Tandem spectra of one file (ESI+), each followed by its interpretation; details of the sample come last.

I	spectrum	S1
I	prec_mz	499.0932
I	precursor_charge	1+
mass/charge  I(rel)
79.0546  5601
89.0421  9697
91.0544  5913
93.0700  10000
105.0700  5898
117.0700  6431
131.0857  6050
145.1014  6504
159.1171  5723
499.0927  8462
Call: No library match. No formula scored well. Small ions: 159.1171 C12H15+, 145.1014 C11H13+, 131.0857 C10H11+, 117.0700 C9H9+, 105.0700 C8H9+, 93.0700 C7H9+, 91.0544 C7H7+, 79.0546 C6H7+. Elutes at 8.3 min.

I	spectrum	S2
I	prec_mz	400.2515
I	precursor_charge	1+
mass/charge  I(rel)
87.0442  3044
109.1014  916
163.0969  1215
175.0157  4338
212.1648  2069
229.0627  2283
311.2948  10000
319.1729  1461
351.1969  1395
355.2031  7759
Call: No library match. No formula scored well. Small ions: 163.0969 C7H15O4+, 109.1014 C8H13+, 87.0442 C4H7O2+. Elutes at 10.6 min.

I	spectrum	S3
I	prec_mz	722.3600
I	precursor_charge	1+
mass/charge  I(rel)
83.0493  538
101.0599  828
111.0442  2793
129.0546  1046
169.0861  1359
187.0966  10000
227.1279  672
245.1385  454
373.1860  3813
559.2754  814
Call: Ion C33H56NO16+, likely [M+NH4]+ of C33H52O16; structure open. Likely class: Carboxylic acids and derivatives. Confidence 0.82. Elutes at 9.3 min.
Annotated peaks: 83.0493 C5H7O+; 101.0599 C5H9O2+; 111.0442 C6H7O2+; 129.0546 C6H9O3+; 169.0861 C9H13O3+; 187.0966 C9H15O4+; 227.1279 C12H19O4+; 245.1385 C12H21O5+; 373.1860 C18H29O8+; 559.2754 C27H43O12+

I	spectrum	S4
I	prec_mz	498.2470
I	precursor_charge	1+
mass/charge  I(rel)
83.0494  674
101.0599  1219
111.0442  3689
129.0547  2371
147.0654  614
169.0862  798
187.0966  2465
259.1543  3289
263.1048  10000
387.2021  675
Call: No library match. Candidate ion formulas, none certain: C21H41NO10P+, score 0.33; C26H37NNaO7+, score 0.12. Small ions: 169.0862 C9H13O3+, 147.0654 C6H11O4+, 129.0547 C6H9O3+, 111.0442 C6H7O2+, 101.0599 C5H9O2+, 83.0494 C5H7O+. Elutes at 9.5 min.

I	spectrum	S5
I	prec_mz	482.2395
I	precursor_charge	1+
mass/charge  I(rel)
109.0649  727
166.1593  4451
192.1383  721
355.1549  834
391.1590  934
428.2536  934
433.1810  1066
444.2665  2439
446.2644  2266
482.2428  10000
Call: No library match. No formula scored well. Small ions: 166.1593 C11H20N+, 109.0649 C7H9O+. Elutes at 9.2 min.

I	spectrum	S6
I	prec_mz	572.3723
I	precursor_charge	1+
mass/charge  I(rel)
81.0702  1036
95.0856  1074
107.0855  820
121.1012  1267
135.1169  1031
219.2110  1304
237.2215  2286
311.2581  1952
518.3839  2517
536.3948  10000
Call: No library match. No formula scored well. Losses from the precursor: HCl to 536.3948. Small ions: 135.1169 C10H15+, 121.1012 C9H13+, 107.0855 C8H11+, 95.0856 C7H11+, 81.0702 C6H9+. Elutes at 10.3 min.

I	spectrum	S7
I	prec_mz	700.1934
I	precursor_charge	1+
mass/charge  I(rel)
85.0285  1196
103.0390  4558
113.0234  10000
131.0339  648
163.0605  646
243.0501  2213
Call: Ion C26H38NO21+, likely [M+NH4]+ of C26H34O21; structure open. Confidence 0.89. Elutes at 7.7 min.
Annotated peaks: 85.0285 C4H5O2+; 103.0390 C4H7O3+; 113.0234 C5H5O3+; 131.0339 C5H7O4+; 163.0605 C6H11O5+; 243.0501 C10H11O7+

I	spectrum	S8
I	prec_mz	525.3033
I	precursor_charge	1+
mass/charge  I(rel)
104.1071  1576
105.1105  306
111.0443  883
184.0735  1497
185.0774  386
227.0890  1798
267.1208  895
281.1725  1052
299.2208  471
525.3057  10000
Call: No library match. No formula scored well. Small ions: 111.0443 C6H7O2+, 104.1071 C5H14NO+. Elutes at 10.6 min.

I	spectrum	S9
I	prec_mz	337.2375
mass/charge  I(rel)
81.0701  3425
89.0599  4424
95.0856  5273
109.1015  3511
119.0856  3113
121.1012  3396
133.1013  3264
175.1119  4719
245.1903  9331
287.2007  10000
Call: Ion C20H33O4+, likely [M+H]+ of C20H32O4; structure open. Confidence 0.83. Elutes at 10.2 min.
Annotated peaks: 81.0701 C6H9+; 95.0856 C7H11+; 109.1015 C8H13+; 119.0856 C9H11+; 121.1012 C9H13+; 133.1013 C10H13+; 175.1119 C12H15O+; 245.1903 C17H25O+ (loss of C3H8O3); 287.2007 C19H27O2+ (loss of CH6O2)

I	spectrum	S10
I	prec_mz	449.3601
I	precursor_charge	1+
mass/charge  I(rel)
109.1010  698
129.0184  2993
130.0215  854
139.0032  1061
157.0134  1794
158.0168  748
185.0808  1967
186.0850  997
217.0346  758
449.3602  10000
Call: The ion is C26H50NaO4+. This ion alone may not settle the call. Elutes at 10.7 min.

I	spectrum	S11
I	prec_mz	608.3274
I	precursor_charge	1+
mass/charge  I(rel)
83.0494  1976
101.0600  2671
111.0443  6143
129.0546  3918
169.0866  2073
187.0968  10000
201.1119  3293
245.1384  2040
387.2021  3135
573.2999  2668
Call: Best ion formula, uncertain: C28H50NO13+. Confidence 0.52. Elutes at 8.9 min.
Annotated peaks: 83.0494 C5H7O+; 101.0600 C5H9O2+; 111.0443 C6H7O2+; 129.0546 C6H9O3+; 169.0866 C9H13O3+; 187.0968 C9H15O4+; 201.1119 C10H17O4+; 245.1384 C12H21O5+; 387.2021 C19H31O8+

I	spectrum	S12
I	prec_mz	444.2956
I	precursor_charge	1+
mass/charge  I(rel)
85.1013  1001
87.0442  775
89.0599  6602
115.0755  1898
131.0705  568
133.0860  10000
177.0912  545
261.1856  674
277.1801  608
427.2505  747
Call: Best ion formula, uncertain: C23H42NO7+. A better scan would help confirm this. Confidence 0.78. Elutes at 10.0 min.
Annotated peaks: 85.1013 C6H13+; 87.0442 C4H7O2+; 89.0599 C4H9O2+; 115.0755 C6H11O2+; 131.0705 C6H11O3+; 133.0860 C6H13O3+; 177.0912 C11H13O2+

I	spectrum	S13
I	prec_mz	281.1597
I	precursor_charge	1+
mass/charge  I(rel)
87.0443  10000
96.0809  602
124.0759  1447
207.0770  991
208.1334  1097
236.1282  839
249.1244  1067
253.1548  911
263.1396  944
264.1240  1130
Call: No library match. No formula scored well. Small ions: 124.0759 C7H10NO+, 96.0809 C6H10N+, 87.0443 C4H7O2+. Elutes at 3.6 min.

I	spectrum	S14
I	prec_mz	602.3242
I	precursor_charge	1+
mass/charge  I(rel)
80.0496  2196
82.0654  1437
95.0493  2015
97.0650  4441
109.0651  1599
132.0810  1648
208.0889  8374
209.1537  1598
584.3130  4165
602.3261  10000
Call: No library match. Candidate ion formulas, none certain: C35H44N3O6+, score 0.09. Losses from the precursor: H2O to 584.3130. Small ions: 132.0810 C9H10N+, 109.0651 C7H9O+, 97.0650 C6H9O+, 95.0493 C6H7O+, 82.0654 C5H8N+, 80.0496 C5H6N+. Elutes at 9.6 min.

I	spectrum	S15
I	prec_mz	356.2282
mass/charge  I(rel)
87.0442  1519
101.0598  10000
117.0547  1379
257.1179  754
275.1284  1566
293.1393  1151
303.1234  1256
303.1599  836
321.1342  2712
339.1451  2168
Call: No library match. No formula scored well. Small ions: 117.0547 C5H9O3+, 101.0598 C5H9O2+, 87.0442 C4H7O2+. Elutes at 4.7 min.

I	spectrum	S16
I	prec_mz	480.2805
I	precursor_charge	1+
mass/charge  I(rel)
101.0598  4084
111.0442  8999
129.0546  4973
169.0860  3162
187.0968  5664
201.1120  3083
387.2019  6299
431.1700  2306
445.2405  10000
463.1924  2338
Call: Ion C22H42NO10+, likely [M+NH4]+ of C22H38O10; structure open. Confidence 0.95. Elutes at 7.5 min.
Annotated peaks: 101.0598 C5H9O2+; 111.0442 C6H7O2+; 129.0546 C6H9O3+; 169.0860 C9H13O3+; 187.0968 C9H15O4+; 201.1120 C10H17O4+; 387.2019 C19H31O8+ (loss of C3H11NO2)

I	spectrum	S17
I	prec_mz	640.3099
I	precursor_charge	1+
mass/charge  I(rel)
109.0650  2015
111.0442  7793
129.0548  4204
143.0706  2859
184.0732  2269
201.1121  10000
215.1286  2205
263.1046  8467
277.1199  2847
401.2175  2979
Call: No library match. Candidate ion formulas, none certain: C28H51NO13P+, score 0.37; C33H47NNaO10+, score 0.10. Small ions: 143.0706 C7H11O3+, 129.0548 C6H9O3+, 111.0442 C6H7O2+, 109.0650 C7H9O+. Elutes at 10.3 min.

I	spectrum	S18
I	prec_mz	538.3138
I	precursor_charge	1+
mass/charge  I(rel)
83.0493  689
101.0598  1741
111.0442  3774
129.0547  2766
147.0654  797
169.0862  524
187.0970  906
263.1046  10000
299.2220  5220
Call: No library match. Candidate ion formulas, none certain: C25H49NO9P+, score 0.48. Small ions: 169.0862 C9H13O3+, 147.0654 C6H11O4+, 129.0547 C6H9O3+, 111.0442 C6H7O2+, 101.0598 C5H9O2+, 83.0493 C5H7O+. Elutes at 11.0 min.

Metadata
Source given for the study: Ocean Environmental Samples
Mass spectrometer: Q Exactive
Method: Q Exactive LC-MS
Study: 220420 PlumesBlooms EnvMetabOrbi
Tags: Ocean
Accession: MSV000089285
